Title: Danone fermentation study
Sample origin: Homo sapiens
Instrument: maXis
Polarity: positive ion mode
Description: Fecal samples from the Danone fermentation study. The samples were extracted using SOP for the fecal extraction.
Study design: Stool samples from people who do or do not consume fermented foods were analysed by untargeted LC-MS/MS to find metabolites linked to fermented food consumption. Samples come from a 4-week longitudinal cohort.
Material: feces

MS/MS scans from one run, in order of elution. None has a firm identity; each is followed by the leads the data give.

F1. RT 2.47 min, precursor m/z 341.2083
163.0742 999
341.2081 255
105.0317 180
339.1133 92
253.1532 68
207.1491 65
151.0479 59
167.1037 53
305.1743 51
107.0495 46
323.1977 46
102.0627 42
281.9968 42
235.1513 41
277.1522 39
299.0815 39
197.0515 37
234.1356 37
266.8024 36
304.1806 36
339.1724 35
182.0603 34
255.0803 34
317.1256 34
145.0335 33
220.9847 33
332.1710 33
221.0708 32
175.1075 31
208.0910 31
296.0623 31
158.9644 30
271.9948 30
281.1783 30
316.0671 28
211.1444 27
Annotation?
Tentative composition C20H30NaO3+. Confidence 0.56.
Peak assignments: 107.0495: C7H7O+; 163.0742: C10H11O2+; 167.1037: C8H16NaO2+; 323.1977: C20H28NaO2+ loss of H2O; 341.2081: precursor

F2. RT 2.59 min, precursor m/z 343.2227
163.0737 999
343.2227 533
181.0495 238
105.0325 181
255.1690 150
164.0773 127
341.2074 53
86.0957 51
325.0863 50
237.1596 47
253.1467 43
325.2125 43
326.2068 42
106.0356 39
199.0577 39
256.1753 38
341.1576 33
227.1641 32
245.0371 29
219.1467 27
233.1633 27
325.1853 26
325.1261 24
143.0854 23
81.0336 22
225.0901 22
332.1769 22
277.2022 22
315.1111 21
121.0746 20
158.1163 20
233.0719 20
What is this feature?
Likely Grindelic acid, CC1=CCC2C(C)(C)CCCC2(C)C12CCC(C)(CC(=O)O)O2 (C20H32O3, [M+Na]+). This scan alone may not settle the call. Confidence 0.76.
Peak assignments: 105.0325: C7H5O+; 163.0737: C10H11O2+; 325.2125: C20H30NaO2+ loss of H2O; 343.2227: precursor
Chance of each structure for C20H32O3 [M+Na]+: Grindelic acid, CC1=CCC2C(C)(C)CCCC2(C)C12CCC(C)(CC(=O)O)O2 (0.76); something else (0.24)

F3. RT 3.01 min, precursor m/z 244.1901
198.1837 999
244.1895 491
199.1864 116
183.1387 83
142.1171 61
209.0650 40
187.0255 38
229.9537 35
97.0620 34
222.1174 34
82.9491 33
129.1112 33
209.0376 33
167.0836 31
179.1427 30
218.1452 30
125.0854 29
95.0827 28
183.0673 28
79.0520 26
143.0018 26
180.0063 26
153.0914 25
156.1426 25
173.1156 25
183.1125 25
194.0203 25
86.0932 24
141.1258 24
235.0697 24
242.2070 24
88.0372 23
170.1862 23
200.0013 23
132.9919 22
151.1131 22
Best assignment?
Ion C13H26NO3+, likely [M+H]+ of C13H25NO3; structure open. Likely class: Carboxylic acids and derivatives. Confidence 0.79.
Peak assignments: 198.1837: C12H24NO+ loss of CH2O2; 244.1895: precursor

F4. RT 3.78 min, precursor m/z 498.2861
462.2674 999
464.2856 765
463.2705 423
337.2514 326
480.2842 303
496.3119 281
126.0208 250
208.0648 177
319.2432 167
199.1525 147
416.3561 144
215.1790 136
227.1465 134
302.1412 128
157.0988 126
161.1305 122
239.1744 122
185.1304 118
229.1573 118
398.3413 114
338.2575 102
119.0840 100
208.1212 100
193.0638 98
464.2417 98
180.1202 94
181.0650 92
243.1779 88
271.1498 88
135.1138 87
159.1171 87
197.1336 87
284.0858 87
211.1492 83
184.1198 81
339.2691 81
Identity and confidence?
Tentative composition C26H44NO6S+.

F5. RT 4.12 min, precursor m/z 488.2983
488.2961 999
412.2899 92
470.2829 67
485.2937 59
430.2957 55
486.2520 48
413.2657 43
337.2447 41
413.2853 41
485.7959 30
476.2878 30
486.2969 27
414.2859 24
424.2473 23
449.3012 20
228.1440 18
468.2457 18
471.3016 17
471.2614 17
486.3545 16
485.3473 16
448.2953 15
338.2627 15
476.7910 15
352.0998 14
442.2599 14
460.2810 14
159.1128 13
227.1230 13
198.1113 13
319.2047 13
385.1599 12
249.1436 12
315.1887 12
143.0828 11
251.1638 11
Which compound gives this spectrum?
Ion formula C26H43NNaO6+; adduct and structure open.

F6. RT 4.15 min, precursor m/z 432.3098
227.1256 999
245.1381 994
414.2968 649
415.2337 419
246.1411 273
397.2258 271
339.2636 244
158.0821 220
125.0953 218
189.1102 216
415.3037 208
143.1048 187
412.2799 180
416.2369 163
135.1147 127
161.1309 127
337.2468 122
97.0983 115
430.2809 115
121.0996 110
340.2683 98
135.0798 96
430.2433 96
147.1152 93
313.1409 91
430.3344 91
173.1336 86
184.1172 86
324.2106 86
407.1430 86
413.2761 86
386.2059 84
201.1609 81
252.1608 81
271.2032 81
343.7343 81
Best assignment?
Ion formula C26H42NO4+; adduct and structure open. Some main peaks are unassigned, so the spectrum may be mixed.

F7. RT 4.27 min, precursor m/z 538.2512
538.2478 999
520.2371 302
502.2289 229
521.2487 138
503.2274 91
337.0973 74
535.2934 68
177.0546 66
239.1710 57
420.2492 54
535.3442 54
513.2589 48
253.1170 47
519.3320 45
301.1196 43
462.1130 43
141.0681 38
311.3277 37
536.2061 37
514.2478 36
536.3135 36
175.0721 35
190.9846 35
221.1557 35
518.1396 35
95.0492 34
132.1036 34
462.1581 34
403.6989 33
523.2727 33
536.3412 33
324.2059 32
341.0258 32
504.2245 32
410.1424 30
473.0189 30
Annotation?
Precursor loses H2O to 520.2371, 2 H2O to 502.2289. Candidate ion formulas, none certain: C27H37N3NaO7+ (score 0.50, explains 58%). Top candidate: [M+Na]+ of C27H37N3O7. If C27H37N3NaO7+: fragments: 520.2371 C27H35N3NaO6+, 420.2492 C25H35NNaO3+, 337.0973 C13H18N2NaO7+, 324.2059 C20H26N3O+, 301.1196 C19H18NaO2+, 253.1170 C12H17N2O4+, 239.1710 C11H24N2NaO2+, 177.0546 C10H9O3+, 175.0721 C9H12NaO2+, 95.0492 C6H7O+.

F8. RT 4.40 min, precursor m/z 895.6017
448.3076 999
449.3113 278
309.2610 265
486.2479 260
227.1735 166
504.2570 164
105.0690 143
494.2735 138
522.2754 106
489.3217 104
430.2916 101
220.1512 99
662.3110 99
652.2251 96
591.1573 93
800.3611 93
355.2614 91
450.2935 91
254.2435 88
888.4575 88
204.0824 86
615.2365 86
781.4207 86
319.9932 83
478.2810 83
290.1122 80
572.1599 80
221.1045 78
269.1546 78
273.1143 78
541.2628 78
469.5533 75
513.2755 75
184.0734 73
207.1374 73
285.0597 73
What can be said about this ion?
Tentative composition C52H83N2O10+. Confidence 0.71.
Peak assignments: 105.0690: C8H9+; 207.1374: C13H19O2+; 227.1735: C12H23N2O2+; 285.0597: C12H13O8+; 355.2614: C24H35O2+; 430.2916: C26H40NO4+; 448.3076: C29H40N2O2+•; 494.2735: C26H40NO8+; 504.2570: C27H38NO8+; 513.2755: C25H41N2O9+

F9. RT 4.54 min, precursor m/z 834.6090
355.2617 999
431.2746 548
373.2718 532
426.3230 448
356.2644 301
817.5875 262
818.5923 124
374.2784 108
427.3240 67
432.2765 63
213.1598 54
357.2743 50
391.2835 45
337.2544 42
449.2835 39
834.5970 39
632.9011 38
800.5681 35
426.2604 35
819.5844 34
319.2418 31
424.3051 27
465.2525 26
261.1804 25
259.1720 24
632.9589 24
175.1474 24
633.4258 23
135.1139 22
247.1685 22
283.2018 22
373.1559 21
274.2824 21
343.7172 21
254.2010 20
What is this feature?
Ion formula C48H84NO10+; adduct and structure open.

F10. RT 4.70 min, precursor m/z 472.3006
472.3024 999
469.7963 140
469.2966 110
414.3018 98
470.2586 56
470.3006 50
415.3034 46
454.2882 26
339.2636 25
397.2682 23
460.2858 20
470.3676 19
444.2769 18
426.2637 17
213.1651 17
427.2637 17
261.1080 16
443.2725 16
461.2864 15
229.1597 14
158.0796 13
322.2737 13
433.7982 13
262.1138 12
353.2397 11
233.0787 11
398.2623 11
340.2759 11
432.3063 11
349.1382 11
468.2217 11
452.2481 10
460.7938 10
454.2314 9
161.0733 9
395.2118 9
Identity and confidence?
Tentative composition C26H43NNaO5+. This ion alone may not settle the call.

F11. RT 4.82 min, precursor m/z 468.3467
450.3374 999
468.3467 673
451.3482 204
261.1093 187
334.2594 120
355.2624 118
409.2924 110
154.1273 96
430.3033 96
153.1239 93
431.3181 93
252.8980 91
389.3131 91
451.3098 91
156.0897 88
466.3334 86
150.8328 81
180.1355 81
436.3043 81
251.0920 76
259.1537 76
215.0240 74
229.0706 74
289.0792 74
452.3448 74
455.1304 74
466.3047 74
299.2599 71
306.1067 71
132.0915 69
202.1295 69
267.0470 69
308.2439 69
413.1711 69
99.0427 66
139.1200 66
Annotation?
Tentative composition C30H46NO3+.

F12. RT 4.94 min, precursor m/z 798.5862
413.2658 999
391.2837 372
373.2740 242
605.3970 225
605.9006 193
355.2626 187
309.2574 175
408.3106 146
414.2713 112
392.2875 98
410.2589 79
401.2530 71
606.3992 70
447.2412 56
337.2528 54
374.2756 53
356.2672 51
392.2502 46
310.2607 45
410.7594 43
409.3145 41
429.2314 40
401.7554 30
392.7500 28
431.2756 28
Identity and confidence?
Tentative composition C48H80NO8+. This ion alone may not settle the call. Confidence 0.89.
Peak assignments: 309.2574: C23H33+; 355.2626: C24H35O2+; 373.2740: C27H35N+•; 391.2837: C24H39O4+; 413.2658: C26H37O4+

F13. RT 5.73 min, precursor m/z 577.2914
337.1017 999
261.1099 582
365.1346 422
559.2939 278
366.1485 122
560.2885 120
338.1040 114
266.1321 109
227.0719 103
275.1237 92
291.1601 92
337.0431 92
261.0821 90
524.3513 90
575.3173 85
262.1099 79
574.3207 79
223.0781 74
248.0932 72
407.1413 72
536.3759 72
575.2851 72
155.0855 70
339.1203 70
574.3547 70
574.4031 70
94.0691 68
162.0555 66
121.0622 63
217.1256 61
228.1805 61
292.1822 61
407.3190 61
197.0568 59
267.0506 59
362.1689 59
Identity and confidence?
Candidate ion formulas, none certain: C28H46N2NaO7S+ (score 0.12, explains 79%).

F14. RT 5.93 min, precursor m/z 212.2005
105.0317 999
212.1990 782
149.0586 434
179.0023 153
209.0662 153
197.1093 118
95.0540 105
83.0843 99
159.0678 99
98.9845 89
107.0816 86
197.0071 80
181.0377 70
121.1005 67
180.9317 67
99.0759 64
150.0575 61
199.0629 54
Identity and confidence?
Tentative composition C13H26NO+. This scan alone may not settle the call. Some main peaks are unassigned, so the spectrum may be mixed.

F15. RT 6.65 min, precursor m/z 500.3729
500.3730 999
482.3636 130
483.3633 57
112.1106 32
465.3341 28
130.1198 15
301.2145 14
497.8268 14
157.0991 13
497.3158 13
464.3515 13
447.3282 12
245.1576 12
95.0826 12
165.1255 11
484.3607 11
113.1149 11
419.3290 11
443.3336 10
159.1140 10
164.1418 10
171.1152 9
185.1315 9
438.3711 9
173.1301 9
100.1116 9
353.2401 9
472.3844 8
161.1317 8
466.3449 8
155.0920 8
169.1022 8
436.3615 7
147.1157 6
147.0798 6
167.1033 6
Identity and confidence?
Tentative composition C31H50NO4+.

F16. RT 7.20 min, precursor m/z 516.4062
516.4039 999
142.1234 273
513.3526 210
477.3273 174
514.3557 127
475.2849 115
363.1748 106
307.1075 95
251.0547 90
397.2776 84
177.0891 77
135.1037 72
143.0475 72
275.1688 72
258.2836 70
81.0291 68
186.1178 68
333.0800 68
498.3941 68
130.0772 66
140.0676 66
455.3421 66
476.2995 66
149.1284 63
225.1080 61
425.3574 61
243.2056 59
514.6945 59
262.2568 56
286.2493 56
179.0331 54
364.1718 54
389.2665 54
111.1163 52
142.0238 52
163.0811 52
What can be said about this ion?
Tentative composition C32H54NO4+. This scan alone may not settle the call.
